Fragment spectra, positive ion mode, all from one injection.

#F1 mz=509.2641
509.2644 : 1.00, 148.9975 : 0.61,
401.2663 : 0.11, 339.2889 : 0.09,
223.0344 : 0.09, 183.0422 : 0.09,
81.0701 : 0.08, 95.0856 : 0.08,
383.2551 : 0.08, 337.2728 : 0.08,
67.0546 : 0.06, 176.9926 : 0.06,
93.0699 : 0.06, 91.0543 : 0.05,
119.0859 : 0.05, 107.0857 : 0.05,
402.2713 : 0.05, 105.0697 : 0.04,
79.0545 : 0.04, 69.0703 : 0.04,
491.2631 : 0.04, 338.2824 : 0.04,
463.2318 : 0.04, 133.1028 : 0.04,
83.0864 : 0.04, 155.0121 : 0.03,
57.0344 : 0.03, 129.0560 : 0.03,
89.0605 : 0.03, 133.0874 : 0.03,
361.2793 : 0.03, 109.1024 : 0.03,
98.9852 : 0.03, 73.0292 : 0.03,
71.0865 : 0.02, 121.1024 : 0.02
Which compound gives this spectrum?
Ion C25H43NaO7P+, likely [M+Na]+ of C25H43O7P; structure open. Estimated probability 0.89. Retention 361 s.
Peaks: 509.2644 C25H43NaO7P+ (precursor); 223.0344 C5H13NaO6P+; 176.9926 C3H7NaO5P+; 148.9975 C2H7NaO4P+; 119.0859 C9H11+; 107.0857 C8H11+; 105.0697 C8H9+; 95.0856 C7H11+; 93.0699 C7H9+; 91.0543 C7H7+; 83.0864 C6H11+; 81.0701 C6H9+; 79.0545 C6H7+; 73.0292 C3H5O2+; 69.0703 C5H9+; 67.0546 C5H7+; 57.0344 C3H5O+
Possible structures for C25H43O7P [M+Na]+ (probability): CCCCCC=CCC=CCC=CCC=CCCCC(=O)OCC(O)COP(=O)(O)OCC (in silico) (0.16); not listed (0.84)

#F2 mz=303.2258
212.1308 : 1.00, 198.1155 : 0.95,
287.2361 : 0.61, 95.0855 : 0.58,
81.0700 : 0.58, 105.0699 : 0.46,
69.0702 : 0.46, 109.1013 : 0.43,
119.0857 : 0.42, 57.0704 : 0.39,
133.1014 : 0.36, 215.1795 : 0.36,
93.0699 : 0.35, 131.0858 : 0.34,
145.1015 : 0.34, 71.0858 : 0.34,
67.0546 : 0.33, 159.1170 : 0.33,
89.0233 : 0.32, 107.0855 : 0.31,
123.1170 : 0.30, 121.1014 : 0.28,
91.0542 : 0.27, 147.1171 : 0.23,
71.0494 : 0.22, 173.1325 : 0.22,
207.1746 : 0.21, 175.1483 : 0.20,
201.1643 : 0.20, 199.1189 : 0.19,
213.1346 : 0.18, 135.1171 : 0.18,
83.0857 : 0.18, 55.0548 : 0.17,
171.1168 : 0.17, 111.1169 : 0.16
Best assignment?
Fragments with one fitting formula: 95.0855 C7H11+, 93.0699 C7H9+, 91.0542 C7H7+, 89.0233 C3H5O3+, 83.0857 C6H11+, 81.0700 C6H9+, 71.0858 C5H11+, 69.0702 C5H9+, 67.0546 C5H7+, 57.0704 C4H9+, 55.0548 C4H7+. Retention 331 s.

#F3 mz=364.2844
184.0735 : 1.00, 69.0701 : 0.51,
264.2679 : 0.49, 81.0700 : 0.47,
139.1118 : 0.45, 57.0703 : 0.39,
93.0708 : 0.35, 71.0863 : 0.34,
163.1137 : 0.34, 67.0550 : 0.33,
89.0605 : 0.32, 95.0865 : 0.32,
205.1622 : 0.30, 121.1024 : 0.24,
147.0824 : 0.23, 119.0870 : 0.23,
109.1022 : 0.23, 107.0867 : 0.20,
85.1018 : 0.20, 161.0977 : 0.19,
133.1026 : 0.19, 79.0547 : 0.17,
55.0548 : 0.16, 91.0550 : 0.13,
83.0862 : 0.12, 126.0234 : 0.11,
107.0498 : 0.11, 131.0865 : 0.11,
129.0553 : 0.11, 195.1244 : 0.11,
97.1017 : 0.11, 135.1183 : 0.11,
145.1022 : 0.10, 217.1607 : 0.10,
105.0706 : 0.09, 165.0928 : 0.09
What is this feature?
Fragments with one fitting formula: 145.1022 C11H13+, 131.0865 C10H11+, 129.0553 C6H9O3+, 109.1022 C8H13+, 107.0867 C8H11+, 107.0498 C7H7O+, 105.0706 C8H9+, 97.1017 C7H13+, 95.0865 C7H11+, 93.0708 C7H9+, 91.0550 C7H7+, 89.0605 C4H9O2+, 85.1018 C6H13+, 83.0862 C6H11+, 81.0700 C6H9+, 79.0547 C6H7+, 71.0863 C5H11+, 69.0701 C5H9+, 67.0550 C5H7+, 57.0703 C4H9+, 55.0548 C4H7+. Retention 323 s.

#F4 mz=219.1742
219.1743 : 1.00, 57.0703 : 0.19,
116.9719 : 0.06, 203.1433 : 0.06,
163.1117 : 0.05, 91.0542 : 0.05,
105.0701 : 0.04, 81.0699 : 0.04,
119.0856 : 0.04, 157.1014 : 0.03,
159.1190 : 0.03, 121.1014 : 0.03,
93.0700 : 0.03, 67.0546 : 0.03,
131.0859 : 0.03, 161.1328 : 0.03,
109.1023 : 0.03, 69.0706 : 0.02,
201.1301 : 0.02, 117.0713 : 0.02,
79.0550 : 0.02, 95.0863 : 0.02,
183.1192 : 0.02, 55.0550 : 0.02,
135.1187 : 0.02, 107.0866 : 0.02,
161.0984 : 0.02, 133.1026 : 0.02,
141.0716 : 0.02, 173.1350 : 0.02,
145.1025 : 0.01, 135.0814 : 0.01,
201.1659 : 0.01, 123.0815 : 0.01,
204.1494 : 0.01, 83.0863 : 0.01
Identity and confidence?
[M+H-H2O]+ of C15H24O2; best candidate, uncertain: 3,5-Di-tert-butyl-4-hydroxybenzyl alcohol, CC(C)(C)c1cc(CO)cc(C(C)(C)C)c1O. Estimated probability 0.51. Retention 321 s.
Peaks: 219.1743 C15H23O+ (precursor); 203.1433 C14H19O+; 163.1117 C11H15O+; 161.1328 C12H17+; 157.1014 C12H13+; 135.0814 C9H11O+; 131.0859 C10H11+; 123.0815 C8H11O+; 121.1014 C9H13+; 119.0856 C9H11+; 107.0866 C8H11+; 105.0701 C8H9+; 95.0863 C7H11+; 93.0700 C7H9+; 91.0542 C7H7+; 81.0699 C6H9+; 79.0550 C6H7+; 69.0706 C5H9+; 67.0546 C5H7+; 57.0703 C4H9+; 55.0550 C4H7+
Possible structures (probability): 3,5-Di-tert-butyl-4-hydroxybenzyl alcohol, CC(C)(C)c1cc(CO)cc(C(C)(C)C)c1O as [M+H-H2O]+ (0.51); C=C1C=C(C(C)(C)C)C(=O)C(C(C)(C)C)=C1 as [M+H]+ (0.05); not listed (0.44)

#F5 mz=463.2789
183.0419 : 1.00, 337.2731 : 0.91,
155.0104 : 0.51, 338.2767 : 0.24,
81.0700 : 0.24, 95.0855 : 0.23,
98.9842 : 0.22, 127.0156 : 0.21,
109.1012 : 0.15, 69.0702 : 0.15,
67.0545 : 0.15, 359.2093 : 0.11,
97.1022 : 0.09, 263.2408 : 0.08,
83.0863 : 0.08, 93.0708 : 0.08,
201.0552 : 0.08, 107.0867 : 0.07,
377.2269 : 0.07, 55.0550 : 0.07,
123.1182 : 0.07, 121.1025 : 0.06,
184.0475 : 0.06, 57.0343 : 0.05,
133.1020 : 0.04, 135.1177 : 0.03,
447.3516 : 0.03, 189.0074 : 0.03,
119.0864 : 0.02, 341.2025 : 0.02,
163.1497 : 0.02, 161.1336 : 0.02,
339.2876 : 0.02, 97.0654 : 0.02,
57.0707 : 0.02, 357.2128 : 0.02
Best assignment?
Tentatively CCCCCC=CCC=CCCCCCCCC(=O)OCC(O)COP(=O)(O)OCC or a related isomer (C23H43O7P, [M+H]+). Class: Glycerophospholipids. Estimated probability 0.52. Retention 363 s.
Peaks: 337.2731 C21H37O3+; 201.0552 C12H9O3+; 183.0419 C5H12O5P+; 155.0104 C3H8O5P+; 127.0156 C2H8O4P+; 109.1012 C8H13+; 98.9842 H4O4P+; 97.1022 C7H13+; 95.0855 C7H11+; 93.0708 C7H9+; 83.0863 C6H11+; 81.0700 C6H9+; 69.0702 C5H9+; 67.0545 C5H7+; 57.0343 C3H5O+; 55.0550 C4H7+
Possible structures for C23H43O7P [M+H]+ (probability): CCCCCC=CCC=CCCCCCCCC(=O)OCC(O)COP(=O)(O)OCC (0.41); CCCCCC=CCC=CCCCCCCCC(=O)OC(CO)COP(=O)(O)OCC (in silico) (0.05); not listed (0.54)

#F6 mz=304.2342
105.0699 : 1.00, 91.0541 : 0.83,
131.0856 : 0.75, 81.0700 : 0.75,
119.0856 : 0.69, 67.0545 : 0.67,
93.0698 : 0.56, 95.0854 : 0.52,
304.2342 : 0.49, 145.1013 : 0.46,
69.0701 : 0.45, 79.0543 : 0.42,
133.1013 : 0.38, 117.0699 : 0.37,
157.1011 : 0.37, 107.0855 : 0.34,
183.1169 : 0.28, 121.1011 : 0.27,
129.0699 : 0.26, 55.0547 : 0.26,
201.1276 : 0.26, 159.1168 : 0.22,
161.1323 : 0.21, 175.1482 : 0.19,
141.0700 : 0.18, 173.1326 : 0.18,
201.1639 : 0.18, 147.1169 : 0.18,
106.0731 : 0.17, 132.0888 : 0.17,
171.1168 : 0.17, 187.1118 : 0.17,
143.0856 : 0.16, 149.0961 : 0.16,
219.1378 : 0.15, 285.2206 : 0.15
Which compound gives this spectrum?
Fragments with one fitting formula: 121.1011 C9H13+, 107.0855 C8H11+, 95.0854 C7H11+, 93.0698 C7H9+, 91.0541 C7H7+, 81.0700 C6H9+, 79.0543 C6H7+, 69.0701 C5H9+, 67.0545 C5H7+, 55.0547 C4H7+. Retention 320 s.

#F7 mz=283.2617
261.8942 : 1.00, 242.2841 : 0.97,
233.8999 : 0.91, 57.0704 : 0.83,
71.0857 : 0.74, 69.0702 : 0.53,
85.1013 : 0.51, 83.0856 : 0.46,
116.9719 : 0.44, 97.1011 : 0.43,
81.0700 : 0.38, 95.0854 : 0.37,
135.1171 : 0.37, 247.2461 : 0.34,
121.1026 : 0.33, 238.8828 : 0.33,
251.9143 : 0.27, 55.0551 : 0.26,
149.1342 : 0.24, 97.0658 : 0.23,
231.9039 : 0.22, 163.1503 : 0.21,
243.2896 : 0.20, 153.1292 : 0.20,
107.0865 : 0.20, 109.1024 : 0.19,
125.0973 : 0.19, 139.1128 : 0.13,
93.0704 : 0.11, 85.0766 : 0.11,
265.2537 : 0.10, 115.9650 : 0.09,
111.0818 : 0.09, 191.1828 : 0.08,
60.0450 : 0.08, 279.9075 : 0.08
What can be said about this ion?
Ion formula probably C18H35O2+. Retention 366 s.

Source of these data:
Organism or sample type: Mus musculus
Instrument: Q-Exactive
Preparation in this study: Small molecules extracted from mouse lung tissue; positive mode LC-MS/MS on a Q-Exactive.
Run details: method: positive mode LC-MS/MS, Q-Exactive; time: 4 weeks; medium: high-fat diet; treatment: intermittent hypoxia/hypercapnia (IHH); material: lung tissue; setting: In chamber; genotype: LDLR knockout; latitude and longitude as deposited: 32.84 N, 117.26 W
Data set: Mouse Lung Tissue Extract
Tags: Mouse, Lung
